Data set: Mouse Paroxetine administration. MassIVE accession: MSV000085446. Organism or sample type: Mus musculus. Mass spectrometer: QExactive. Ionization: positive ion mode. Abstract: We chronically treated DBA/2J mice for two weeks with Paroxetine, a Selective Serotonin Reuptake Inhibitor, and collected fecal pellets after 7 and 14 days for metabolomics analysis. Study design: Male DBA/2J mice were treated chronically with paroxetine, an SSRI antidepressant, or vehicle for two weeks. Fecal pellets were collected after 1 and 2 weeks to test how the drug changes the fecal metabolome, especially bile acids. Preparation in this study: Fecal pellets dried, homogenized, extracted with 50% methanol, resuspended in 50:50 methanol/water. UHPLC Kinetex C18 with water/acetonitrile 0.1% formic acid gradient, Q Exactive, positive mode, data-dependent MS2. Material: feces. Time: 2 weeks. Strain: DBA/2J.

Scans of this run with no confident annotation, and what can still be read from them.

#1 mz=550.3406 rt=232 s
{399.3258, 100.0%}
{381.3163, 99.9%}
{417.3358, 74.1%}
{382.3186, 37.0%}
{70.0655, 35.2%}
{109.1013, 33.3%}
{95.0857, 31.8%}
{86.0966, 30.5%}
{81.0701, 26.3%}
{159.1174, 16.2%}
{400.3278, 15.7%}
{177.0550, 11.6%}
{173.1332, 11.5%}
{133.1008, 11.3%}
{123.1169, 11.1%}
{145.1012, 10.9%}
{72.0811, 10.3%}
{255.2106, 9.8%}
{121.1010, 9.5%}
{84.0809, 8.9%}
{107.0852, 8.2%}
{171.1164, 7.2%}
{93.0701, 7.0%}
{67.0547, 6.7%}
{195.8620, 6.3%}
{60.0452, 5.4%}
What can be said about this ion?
Ion formula C27H52NO8S+; adduct and structure open.

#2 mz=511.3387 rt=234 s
{457.3066, 100.0%} C27H41N2O4+ (loss of 3 H2O)
{150.0916, 68.4%} C9H12NO+
{439.2964, 46.9%} C27H39N2O3+ (loss of H8O4)
{458.3099, 36.5%}
{511.3435, 18.9%} C27H47N2O7+ (precursor)
{440.2998, 17.7%}
{70.0655, 15.3%} C4H8N+
{81.0702, 12.6%} C6H9+
{72.0811, 12.5%} C4H10N+
{344.2587, 12.3%} C22H34NO2+ (loss of C5H13NO5)
{493.3279, 10.9%} C27H45N2O6+ (loss of H2O)
{415.2208, 9.0%}
{302.1354, 8.9%}
{67.0546, 8.3%} C5H7+
{118.0863, 8.3%} C5H12NO2+
{369.2151, 7.3%}
{81.0339, 6.8%} C5H5O+
{151.0949, 6.8%}
{151.0756, 6.7%} C9H11O2+
{86.0966, 6.4%} C5H12N+
{147.0803, 5.3%} C10H11O+
{163.0756, 5.3%} C10H11O2+
{123.1170, 5.1%} C9H15+
{95.0858, 4.9%} C7H11+
{175.0756, 4.8%} C11H11O2+
{109.1014, 4.7%} C8H13+
{175.1121, 4.4%} C12H15O+
{168.1019, 4.4%} C9H14NO2+
Best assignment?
Best ion formula, uncertain: C27H47N2O7+. This scan alone may not settle the call. Estimated probability 0.78.

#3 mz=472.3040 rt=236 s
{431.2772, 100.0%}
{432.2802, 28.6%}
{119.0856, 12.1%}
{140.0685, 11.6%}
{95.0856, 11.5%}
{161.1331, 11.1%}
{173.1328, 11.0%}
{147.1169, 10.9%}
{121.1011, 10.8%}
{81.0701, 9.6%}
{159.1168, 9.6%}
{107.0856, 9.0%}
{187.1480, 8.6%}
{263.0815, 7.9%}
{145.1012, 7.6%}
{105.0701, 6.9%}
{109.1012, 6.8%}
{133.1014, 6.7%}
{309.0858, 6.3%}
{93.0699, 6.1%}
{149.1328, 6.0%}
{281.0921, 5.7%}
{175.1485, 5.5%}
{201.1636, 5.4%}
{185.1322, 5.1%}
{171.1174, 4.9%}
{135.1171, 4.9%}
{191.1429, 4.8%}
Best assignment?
By mass alone: 173.1328 C13H17+, 161.1331 C12H17+, 159.1168 C12H15+, 149.1328 C11H17+, 147.1169 C11H15+, 145.1012 C11H13+, 133.1014 C10H13+, 121.1011 C9H13+, 119.0856 C9H11+, 109.1012 C8H13+, 107.0856 C8H11+, 105.0701 C8H9+, 95.0856 C7H11+, 93.0699 C7H9+, 81.0701 C6H9+. No formula scored well. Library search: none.

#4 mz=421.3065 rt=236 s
{421.3045, 100.0%} C22H42N2NaO4+ (precursor)
{124.0394, 16.6%} C6H6NO2+
{110.0601, 5.0%} C6H8NO+
{95.0856, 3.7%} C7H11+
{123.0554, 3.4%} C6H7N2O+
{81.0699, 3.3%} C6H9+
{369.2801, 3.2%}
{109.1015, 2.7%} C8H13+
{177.0547, 2.7%} C10H9O3+
{69.0703, 2.6%} C5H9+
{145.1009, 1.6%} C11H13+
{369.2398, 1.4%}
{71.0860, 1.4%} C5H11+
{67.0546, 1.2%} C5H7+
{295.2260, 1.2%}
{403.2945, 1.1%} C22H40N2NaO3+ (loss of H2O)
{79.0545, 1.1%} C6H7+
{107.0858, 1.1%} C8H11+
{83.0859, 1.1%} C6H11+
{147.1165, 1.1%} C11H15+
{121.1010, 1.1%} C9H13+
{114.0914, 1.1%} C6H12NO+
{125.0428, 1.0%}
{299.1381, 1.0%}
{131.1184, 0.9%} C6H15N2O+
{133.1012, 0.9%} C10H13+
{127.0842, 0.9%} C4H12N2NaO+
{97.1014, 0.9%} C7H13+
What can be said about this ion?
Best ion formula, uncertain: C22H42N2NaO4+. Another ion of the same compound would help confirm this. Estimated probability 0.57.

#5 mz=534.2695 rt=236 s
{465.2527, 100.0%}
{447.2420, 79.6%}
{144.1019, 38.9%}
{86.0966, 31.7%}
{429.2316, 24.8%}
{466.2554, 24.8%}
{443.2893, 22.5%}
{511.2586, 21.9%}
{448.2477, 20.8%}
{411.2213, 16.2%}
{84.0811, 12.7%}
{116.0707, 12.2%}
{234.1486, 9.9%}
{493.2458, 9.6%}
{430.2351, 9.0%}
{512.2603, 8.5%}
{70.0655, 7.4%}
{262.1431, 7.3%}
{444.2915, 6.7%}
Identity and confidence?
By mass alone: 116.0707 C5H10NO2+, 86.0966 C5H12N+, 84.0811 C5H10N+, 70.0655 C4H8N+. Often a marker: 86.0966 (leucine or isoleucine immonium); isomers are possible. No formula scored well. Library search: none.

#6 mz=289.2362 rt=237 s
{83.0857, 100.0%} C6H11+
{97.1013, 97.2%} C7H13+ (loss of C9H20O4)
{69.0703, 95.2%} C5H9+
{217.1953, 82.1%} C16H25+ (loss of H8O4)
{95.0856, 79.5%} C7H11+ (loss of C9H22O4)
{81.0702, 72.4%} C6H9+
{235.2059, 69.9%} C16H27O+ (loss of 3 H2O)
{135.1169, 65.2%} C10H15+ (loss of C6H18O4)
{121.1013, 63.9%} C9H13+ (loss of C7H20O4)
{253.2161, 57.5%} C16H29O2+ (loss of 2 H2O)
{93.0700, 54.0%} C7H9+ (loss of C9H24O4)
{111.1170, 46.3%} C8H15+ (loss of C8H18O4)
{109.1014, 43.6%} C8H13+ (loss of C8H20O4)
{55.0548, 41.3%} C4H7+
{147.1170, 38.4%} C11H15+ (loss of C5H18O4)
{133.1013, 36.8%} C10H13+ (loss of C6H20O4)
{100.1122, 36.3%}
{161.1326, 34.8%}
{67.0547, 31.6%} C5H7+
{123.1169, 26.5%} C9H15+ (loss of C7H18O4)
{107.0856, 24.9%} C8H11+ (loss of C8H22O4)
{119.0857, 24.4%} C9H11+ (loss of C7H22O4)
{57.0704, 23.9%} C4H9+
{151.1125, 21.8%} C10H15O+ (loss of C6H18O3)
{137.1324, 18.4%} C10H17+ (loss of C6H16O4)
{139.1120, 18.2%} C9H15O+ (loss of C7H18O3)
{165.1272, 18.2%}
{149.1331, 18.2%} C11H17+ (loss of C5H16O4)
Which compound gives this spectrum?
Likely formula C16H32O4 ([M+H]+, ion C16H33O4+). Class: Fatty Acyls. Estimated probability 1.00.
Chance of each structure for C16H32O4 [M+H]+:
- 10,16-dihydroxyhexadecanoic acid, O=C(O)CCCCCCCCC(O)CCCCCCO, p=0.13
- 9,16-dihydroxy-palmitic acid, O=C(O)CCCCCCCC(O)CCCCCCCO, p=0.05
- 11,16-dihydroxyhexadecanoic acid, O=C(O)CCCCCCCCCC(O)CCCCCO, p=0.03
- not listed, p=0.79

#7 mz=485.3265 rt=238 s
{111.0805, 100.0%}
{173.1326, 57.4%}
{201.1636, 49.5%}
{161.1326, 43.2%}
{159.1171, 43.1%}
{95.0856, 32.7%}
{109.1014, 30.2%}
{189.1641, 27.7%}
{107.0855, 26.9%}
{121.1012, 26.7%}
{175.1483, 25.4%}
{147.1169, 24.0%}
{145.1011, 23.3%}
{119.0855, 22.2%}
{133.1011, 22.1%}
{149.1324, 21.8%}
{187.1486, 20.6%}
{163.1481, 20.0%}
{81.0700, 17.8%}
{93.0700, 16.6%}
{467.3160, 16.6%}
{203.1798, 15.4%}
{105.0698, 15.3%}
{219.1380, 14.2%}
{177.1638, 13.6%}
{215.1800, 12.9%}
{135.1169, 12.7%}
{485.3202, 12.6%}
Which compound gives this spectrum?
Neutral losses: H2O to 467.3160. By mass alone: 173.1326 C13H17+, 163.1481 C12H19+, 161.1326 C12H17+, 159.1171 C12H15+, 149.1324 C11H17+, 147.1169 C11H15+, 145.1011 C11H13+, 135.1169 C10H15+, 133.1011 C10H13+, 121.1012 C9H13+, 119.0855 C9H11+, 109.1014 C8H13+, 107.0855 C8H11+, 105.0698 C8H9+, 95.0856 C7H11+, 93.0700 C7H9+, 81.0700 C6H9+. No formula scored well. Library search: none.

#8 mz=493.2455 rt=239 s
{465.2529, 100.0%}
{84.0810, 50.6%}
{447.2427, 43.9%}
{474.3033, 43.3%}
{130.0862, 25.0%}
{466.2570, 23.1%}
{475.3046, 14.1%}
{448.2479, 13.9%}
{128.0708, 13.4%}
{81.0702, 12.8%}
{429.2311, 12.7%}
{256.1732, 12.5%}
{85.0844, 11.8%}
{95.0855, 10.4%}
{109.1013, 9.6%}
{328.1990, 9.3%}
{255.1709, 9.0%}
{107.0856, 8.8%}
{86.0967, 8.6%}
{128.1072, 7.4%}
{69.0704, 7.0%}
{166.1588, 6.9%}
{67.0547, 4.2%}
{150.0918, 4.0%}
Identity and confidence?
Neutral losses: CO to 465.2529, CH2O2 to 447.2427, CH2O2 + H2O to 429.2311. By mass alone: 166.1588 C11H20N+, 109.1013 C8H13+, 107.0856 C8H11+, 95.0855 C7H11+, 86.0967 C5H12N+, 84.0810 C5H10N+, 81.0702 C6H9+, 69.0704 C5H9+. Often a marker: 84.0810 (lysine or pipecolate immonium); isomers are possible. No formula scored well. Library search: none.

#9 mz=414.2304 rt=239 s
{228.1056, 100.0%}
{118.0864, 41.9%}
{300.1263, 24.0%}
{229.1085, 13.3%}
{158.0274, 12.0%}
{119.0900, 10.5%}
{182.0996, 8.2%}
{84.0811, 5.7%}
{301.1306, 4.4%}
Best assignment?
Formula candidates: C21H36NO5S+, score 0.61. If right, neutral C21H35NO5S, [M+H]+. Under C21H36NO5S+: assigned ions: 300.1263 C14H22NO4S+, 228.1056 C11H18NO2S+, 182.0996 C10H16NS+, 158.0274 C6H8NO2S+, 118.0864 C5H12NO2+, 84.0811 C5H10N+. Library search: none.

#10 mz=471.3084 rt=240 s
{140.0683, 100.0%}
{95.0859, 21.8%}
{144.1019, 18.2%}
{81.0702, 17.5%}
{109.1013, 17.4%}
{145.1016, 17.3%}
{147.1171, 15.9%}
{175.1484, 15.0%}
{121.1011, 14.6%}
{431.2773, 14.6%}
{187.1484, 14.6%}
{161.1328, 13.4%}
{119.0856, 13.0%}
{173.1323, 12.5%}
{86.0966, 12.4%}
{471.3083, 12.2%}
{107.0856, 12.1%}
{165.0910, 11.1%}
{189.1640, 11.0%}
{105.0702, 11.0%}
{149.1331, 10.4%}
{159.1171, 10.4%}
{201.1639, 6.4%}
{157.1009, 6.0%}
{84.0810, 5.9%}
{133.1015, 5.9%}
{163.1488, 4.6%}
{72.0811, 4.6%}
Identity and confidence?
By mass alone: 173.1323 C13H17+, 161.1328 C12H17+, 159.1171 C12H15+, 157.1009 C12H13+, 149.1331 C11H17+, 147.1171 C11H15+, 145.1016 C11H13+, 133.1015 C10H13+, 121.1011 C9H13+, 119.0856 C9H11+, 109.1013 C8H13+, 107.0856 C8H11+, 105.0702 C8H9+, 95.0859 C7H11+, 86.0966 C5H12N+, 84.0810 C5H10N+, 81.0702 C6H9+. No formula scored well. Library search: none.

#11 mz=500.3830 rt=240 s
{59.0497, 100.0%} C3H7O+
{117.0912, 37.4%} C6H13O2+
{175.1333, 14.9%} C9H19O3+
{57.0341, 6.8%} C3H5O+
{140.0682, 6.2%}
{142.0266, 6.1%}
{233.1743, 4.2%} C12H25O4+
Best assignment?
Likely PPG (8), CC(O)COC(C)COC(C)COC(C)COC(C)COC(C)COC(C)COC(C)CO (C24H50O9, [M+NH4]+). Class: Organooxygen compounds. Estimated probability 0.72.
Chance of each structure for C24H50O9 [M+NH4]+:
- PPG (8), CC(O)COC(C)COC(C)COC(C)COC(C)COC(C)COC(C)COC(C)CO, p=0.72
- CC(O)COC(C)COC(C)COC(C)COCC(C)OCC(C)OCC(C)OCC(C)O, p=0.06
- not listed, p=0.22

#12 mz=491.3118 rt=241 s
{84.0810, 100.0%} C5H10N+
{473.3015, 78.8%} C27H41N2O5+ (loss of H2O)
{130.0864, 45.3%} C6H12NO2+
{255.1704, 37.4%} C13H23N2O3+
{474.3050, 24.7%}
{128.0708, 23.4%} C6H10NO2+
{166.1593, 22.1%} C11H20N+
{183.1859, 21.9%} C11H23N2+
{491.3120, 17.1%} C27H43N2O6+ (precursor)
{128.1072, 15.7%} C7H14NO+
{327.1953, 15.0%} C21H27O3+ (loss of C6H16N2O3)
{100.1122, 12.7%} C6H14N+
{405.2378, 11.1%} C22H33N2O5+ (loss of C5H10O)
{455.2905, 9.8%} C27H39N2O4+ (loss of 2 H2O)
{410.2694, 8.5%} C26H36NO3+ (loss of CH7NO3)
{201.1276, 7.9%} C14H17O+
{82.0654, 7.8%} C5H8N+
{404.2307, 7.1%}
{69.0703, 6.6%} C5H9+
{210.1491, 6.5%} C12H20NO2+
{173.1329, 6.1%} C13H17+
{81.0702, 6.0%} C6H9+
{192.1373, 5.8%} C12H18NO+
{259.1321, 5.3%} C16H19O3+
{126.0917, 5.3%} C7H12NO+
{256.1739, 5.3%}
{58.0656, 5.0%} C3H8N+
{342.2067, 4.8%} C21H28NO3+ (loss of C6H15NO3)
Best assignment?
Best ion formula, uncertain: C27H43N2O6+. Estimated probability 0.77.

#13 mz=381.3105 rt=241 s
{381.3104, 100.0%} C22H41N2O3+ (precursor)
{72.0812, 24.3%} C4H10N+
{364.2847, 15.6%} C22H38NO3+ (loss of NH3)
{363.3014, 10.4%} C22H39N2O2+ (loss of H2O)
{257.1902, 9.2%}
{328.2641, 9.1%} C22H34NO+ (loss of 2 H2O + NH3)
{345.2921, 8.2%} C22H37N2O+ (loss of 2 H2O)
{346.2707, 8.1%}
{81.0702, 7.6%} C6H9+
{187.1121, 7.0%} C13H15O+ (loss of C9H26N2O2)
{229.1960, 6.5%}
{115.0870, 6.0%} C5H11N2O+
{67.0547, 5.7%} C5H7+
{98.0602, 4.9%} C5H8NO+
{95.0858, 4.8%} C7H11+
{70.0655, 4.7%} C4H8N+
{131.0856, 4.3%} C10H11+
{109.1013, 4.3%} C8H13+
{365.2894, 4.3%}
{362.2878, 3.9%}
{161.0970, 3.8%} C11H13O+
{121.1013, 3.4%} C9H13+
{145.1013, 3.1%} C11H13+
{107.0857, 2.8%} C8H11+
{261.1850, 2.7%}
{69.0703, 2.7%} C5H9+
{173.0958, 2.5%} C12H13O+
{347.2788, 2.4%}
Best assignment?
Likely formula C22H40N2O3 ([M+H]+, ion C22H41N2O3+). This scan alone may not settle the call. Estimated probability 0.80.

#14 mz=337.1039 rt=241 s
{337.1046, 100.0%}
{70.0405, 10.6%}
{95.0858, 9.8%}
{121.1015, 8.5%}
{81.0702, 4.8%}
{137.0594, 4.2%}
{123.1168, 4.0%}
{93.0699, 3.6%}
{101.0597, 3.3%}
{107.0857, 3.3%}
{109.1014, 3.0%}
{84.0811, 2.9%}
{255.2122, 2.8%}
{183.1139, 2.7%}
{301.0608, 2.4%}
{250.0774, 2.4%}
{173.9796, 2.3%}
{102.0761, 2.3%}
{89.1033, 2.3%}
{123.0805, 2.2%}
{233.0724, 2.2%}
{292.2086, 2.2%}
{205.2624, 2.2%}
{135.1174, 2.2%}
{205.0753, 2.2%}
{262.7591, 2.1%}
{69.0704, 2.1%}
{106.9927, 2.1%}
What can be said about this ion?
By mass alone: 135.1174 C10H15+, 123.1168 C9H15+, 121.1015 C9H13+, 109.1014 C8H13+, 107.0857 C8H11+, 95.0858 C7H11+, 93.0699 C7H9+, 84.0811 C5H10N+, 81.0702 C6H9+, 69.0704 C5H9+. Often a marker: 84.0811 (lysine or pipecolate immonium); isomers are possible. Formula candidates: C16H21N2O2S2+, score 0.23; C15H17N2O7+, score 0.10. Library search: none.

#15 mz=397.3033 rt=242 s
{397.3043, 100.0%} C22H41N2O4+ (precursor)
{70.0656, 36.0%} C4H8N+
{379.3362, 32.1%}
{86.0967, 24.6%} C5H12N+
{361.2862, 19.9%} C22H37N2O2+ (loss of 2 H2O)
{95.0855, 18.0%} C7H11+
{379.2892, 16.1%}
{84.0810, 14.9%} C5H10N+
{69.0703, 13.4%} C5H9+
{121.1012, 11.4%} C9H13+
{81.0702, 11.3%} C6H9+
{109.1011, 10.7%} C8H13+
{58.0657, 9.4%} C3H8N+
{67.0548, 5.7%} C5H7+
{380.3400, 5.5%}
{93.0700, 4.7%} C7H9+
{107.0858, 4.2%} C8H11+
{279.2313, 4.1%} C18H31O2+ (loss of C4H10N2O2)
{104.0529, 4.0%}
{161.1331, 4.0%} C12H17+
{314.2482, 3.8%} C21H32NO+ (loss of CH9NO3)
{119.0853, 3.5%} C9H11+
{332.2577, 3.4%} C21H34NO2+ (loss of CH7NO2)
{145.1007, 3.3%} C11H13+
{133.1018, 2.9%} C10H13+
{103.1227, 2.9%} C5H15N2+
{159.1174, 2.8%} C12H15+
{333.2593, 2.7%}
Which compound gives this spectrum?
Best ion formula, uncertain: C22H41N2O4+. This scan alone may not settle the call. Estimated probability 0.73.
